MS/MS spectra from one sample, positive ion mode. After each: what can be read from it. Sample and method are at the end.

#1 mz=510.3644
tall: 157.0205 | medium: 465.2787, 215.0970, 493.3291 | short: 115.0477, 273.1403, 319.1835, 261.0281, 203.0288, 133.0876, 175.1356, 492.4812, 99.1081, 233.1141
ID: Ion formula C25H52NO9+; adduct and structure open. A better scan would help confirm this. RT 5.2 min.

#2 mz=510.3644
tall: 157.1226 [C9H17O2+] | medium: 99.0805 [C6H11O+], 115.0755 [C6H11O2+] | short: 101.0961 [C6H13O+], 117.0912 [C6H13O2+], 97.0649 [C6H9O+], 215.1647, 184.0741
ID: Likely formula C25H48O9 ([M+NH4]+, ion C25H52NO9+). Confidence 0.83. RT 5.2 min.

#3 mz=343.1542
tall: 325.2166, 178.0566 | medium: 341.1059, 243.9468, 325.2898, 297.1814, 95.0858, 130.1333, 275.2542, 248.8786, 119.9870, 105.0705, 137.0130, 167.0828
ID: Tentative composition C20H23O5+. A better scan would help confirm this. RT 5.3 min.

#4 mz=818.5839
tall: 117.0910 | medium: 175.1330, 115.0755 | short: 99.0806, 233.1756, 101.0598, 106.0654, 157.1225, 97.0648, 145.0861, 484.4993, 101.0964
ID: Small ions: 117.0910 C6H13O2+, 115.0755 C6H11O2+, 106.0654 C7H8N+, 101.0598 C5H9O2+, 99.0806 C6H11O+. RT 5.3 min.

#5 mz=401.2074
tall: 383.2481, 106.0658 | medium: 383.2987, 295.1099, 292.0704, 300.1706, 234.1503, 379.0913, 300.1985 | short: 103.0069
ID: Tentative composition C22H29N2O5+. Another ion of the same compound would help confirm this. RT 5.3 min.

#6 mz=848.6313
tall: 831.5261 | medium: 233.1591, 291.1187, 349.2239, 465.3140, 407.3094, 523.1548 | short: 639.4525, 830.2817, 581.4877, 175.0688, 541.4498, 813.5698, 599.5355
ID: Ion formula C42H90NO15+; adduct and structure open. A better scan would help confirm this. Some main peaks are unassigned, so the spectrum may be mixed. RT 5.2 min.

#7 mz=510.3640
tall: 157.1227 [C9H17O2+] | medium: 115.0756 [C6H11O2+], 99.0806 [C6H11O+] | short: 97.0649 [C6H9O+], 117.0912 [C6H13O2+], 101.0963 [C6H13O+], 215.1641 [C12H23O3+]
ID: Likely formula C25H48O9 ([M+NH4]+, ion C25H52NO9+). Confidence 0.83. RT 5.0 min.

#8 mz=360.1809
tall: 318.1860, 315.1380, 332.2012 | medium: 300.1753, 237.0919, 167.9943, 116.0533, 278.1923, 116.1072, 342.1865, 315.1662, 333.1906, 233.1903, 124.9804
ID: Tentative composition C20H26NO5+. A better scan would help confirm this. RT 5.4 min.

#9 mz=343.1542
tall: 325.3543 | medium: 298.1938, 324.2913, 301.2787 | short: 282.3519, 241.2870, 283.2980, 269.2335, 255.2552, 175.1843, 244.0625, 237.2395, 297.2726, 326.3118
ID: Tentative composition C20H23O5+. A better scan would help confirm this. Some main peaks are unassigned, so the spectrum may be mixed. RT 5.3 min.

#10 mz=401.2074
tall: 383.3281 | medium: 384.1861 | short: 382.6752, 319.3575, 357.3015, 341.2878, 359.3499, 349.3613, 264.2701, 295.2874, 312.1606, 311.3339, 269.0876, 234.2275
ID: Tentative composition C22H29N2O5+. Another ion of the same compound would help confirm this. Some main peaks are unassigned, so the spectrum may be mixed. RT 5.3 min.

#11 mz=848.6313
tall: 117.0910 [C6H13O2+] | medium: 115.0754 [C6H11O2+], 175.1330 [C9H19O3+] | short: 99.0804 [C6H11O+], 233.1747 [C12H25O4+], 157.1221 [C9H17O2+], 97.0645, 101.0595, 131.1064, 101.0960, 129.0906
ID: Likely CC(O)COC(C)COC(C)COC(C)COC(C)COC(C)COC(C)COC(C)COC(C)COC(C)COC(C)COC(C)COC(C)COC(C)CO (C42H86O15, [M+NH4]+). Confidence 0.77. RT 5.2 min.
Chance of each structure for C42H86O15 [M+NH4]+: 77% CC(O)COC(C)COC(C)COC(C)COC(C)COC(C)COC(C)COC(C)COC(C)COC(C)COC(C)COC(C)COC(C)COC(C)CO | 23% not listed

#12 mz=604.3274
tall: 135.0806 [C9H11O+] | short: 107.0492 [C7H7O+], 209.1176, 284.0754
ID: Tentatively CC(C)(c1ccc(O)cc1)c1ccc(OCC(O)COc2ccc(C(C)(C)c3ccc(OCC(O)CO)cc3)cc2)cc1 or a related isomer (C36H42O7, [M+NH4]+). Likely class: Benzene and substituted derivatives. A better scan would help confirm this. Confidence 0.52. RT 5.3 min.
Chance of each structure for C36H42O7 [M+NH4]+: 35% CC(C)(c1ccc(O)cc1)c1ccc(OCC(O)COc2ccc(C(C)(C)c3ccc(OCC(O)CO)cc3)cc2)cc1 | 7% CC(C)(c1ccc(OCC(O)CO)cc1)c1ccc(Oc2ccc(C(C)(C)c3ccc(OCC(O)CO)cc3)cc2)cc1 | 58% not listed

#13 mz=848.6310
tall: 117.0911 [C6H13O2+] | medium: 175.1331 [C9H19O3+], 115.0754 [C6H11O2+] | short: 99.0806 [C6H11O+], 233.1750 [C12H25O4+], 157.1223 [C9H17O2+], 97.0653, 101.0602, 101.0966
ID: Likely CC(O)COC(C)COC(C)COC(C)COC(C)COC(C)COC(C)COC(C)COC(C)COC(C)COC(C)COC(C)COC(C)COC(C)CO (C42H86O15, [M+NH4]+). Confidence 0.77. RT 5.1 min.
Chance of each structure for C42H86O15 [M+NH4]+: 77% CC(O)COC(C)COC(C)COC(C)COC(C)COC(C)COC(C)COC(C)COC(C)COC(C)COC(C)COC(C)COC(C)COC(C)CO | 23% not listed

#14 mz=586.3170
tall: 135.0806 [C9H11O+] | medium: 191.1068 [C12H15O2+], 569.2900 [C36H41O6+ loss of NH3], 325.1800 [C21H25O3+], 285.1487 [C18H21O3+] | short: 419.2217 [C27H31O4+ loss of C9H13NO2], 475.2481 [C30H35O5+ loss of C6H9NO], 173.0963 [C12H13O+], 133.0649 [C9H9O+], 101.0599, 107.0491
ID: Tentatively CC(C)(c1ccc(O)cc1)c1ccc(OCC(O)COc2ccc(C(C)(C)c3ccc(OCC4CO4)cc3)cc2)cc1 or a related isomer (C36H40O6, [M+NH4]+). Confidence 0.50. RT 5.2 min.
Chance of each structure for C36H40O6 [M+NH4]+: 39% CC(C)(c1ccc(O)cc1)c1ccc(OCC(O)COc2ccc(C(C)(C)c3ccc(OCC4CO4)cc3)cc2)cc1 | 32% CC1(C)c2ccc(cc2)OCC(O)COc2ccc(cc2)C(C)(C)c2ccc(cc2)OCC(O)COc2ccc1cc2 | 29% not listed

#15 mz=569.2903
tall: 135.0807 [C9H11O+] | medium: 285.1490 [C18H21O3+], 325.1803 [C21H25O3+] | short: 173.0964 [C12H13O+], 133.0650 [C9H9O+], 107.0493 [C7H7O+], 191.1069, 161.0965
ID: Tentatively CC(C)(c1ccc(O)cc1)c1ccc(OCC(O)COc2ccc(C(C)(C)c3ccc(OCC4CO4)cc3)cc2)cc1 or a related isomer (C36H40O6, [M+H]+). Confidence 0.51. RT 5.3 min.
Chance of each structure for C36H40O6 [M+H]+: 30% CC1(C)c2ccc(cc2)OCC(O)COc2ccc(cc2)C(C)(C)c2ccc(cc2)OCC(O)COc2ccc1cc2 | 25% CC(C)(c1ccc(O)cc1)c1ccc(OCC(O)COc2ccc(C(C)(C)c3ccc(OCC4CO4)cc3)cc2)cc1 | 45% not listed

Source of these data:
Source: Homo sapiens
MS platform: LTQ Orbitrap Velos
This injection: strain: HEK293T; time: 48 h; material: cells; treatment: viral protein NSP5 C145A mutant plasmid
Dataset: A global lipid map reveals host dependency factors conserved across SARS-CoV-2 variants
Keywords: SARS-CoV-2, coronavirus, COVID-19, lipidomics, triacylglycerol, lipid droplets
